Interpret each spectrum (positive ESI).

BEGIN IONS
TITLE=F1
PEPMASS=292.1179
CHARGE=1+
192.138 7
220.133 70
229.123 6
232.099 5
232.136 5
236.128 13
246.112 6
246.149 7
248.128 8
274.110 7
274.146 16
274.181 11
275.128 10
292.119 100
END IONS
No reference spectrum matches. Ranked ion formulas (unconfirmed): C15H18NO5+, score 0.87. The first would be C15H17NO5 as [M+H]+. Under C15H18NO5+: main product ions: 246.112 C14H16NO3+, 236.128 C13H18NO3+, 220.133 C13H18NO2+, 192.138 C12H18NO+. Retention 373 s.

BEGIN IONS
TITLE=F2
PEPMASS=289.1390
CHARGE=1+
84.045 9 C4H6NO+
98.061 9 C5H8NO+
110.061 11 C6H8NO+
113.060 11 C6H9O2+
126.055 9 C6H8NO2+
134.060 9 C8H8NO+
141.055 14 C7H9O3+
152.071 8 C8H10NO2+
201.124 8 C9H17N2O3+
229.119 7 C10H17N2O4+
243.134 8 C11H19N2O4+
271.129 18
272.111 7
289.139 100 C12H21N2O6+ precursor
END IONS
Composition C12H21N2O6+; not identified further. Retention 52 s.

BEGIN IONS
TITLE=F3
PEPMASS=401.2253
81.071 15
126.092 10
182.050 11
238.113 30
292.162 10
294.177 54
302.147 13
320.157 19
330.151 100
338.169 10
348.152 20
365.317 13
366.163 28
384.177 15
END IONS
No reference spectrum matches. No formula scored well. Fragments with one fitting formula: 126.092 C7H12NO+, 81.071 C6H9+. Retention 353 s.

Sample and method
Source given for the study: environmental samples
Instrument: Q Exactive
Preparation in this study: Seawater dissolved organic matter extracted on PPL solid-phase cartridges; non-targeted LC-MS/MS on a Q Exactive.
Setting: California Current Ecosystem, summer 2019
Extract: PPL solid-phase extraction
Material: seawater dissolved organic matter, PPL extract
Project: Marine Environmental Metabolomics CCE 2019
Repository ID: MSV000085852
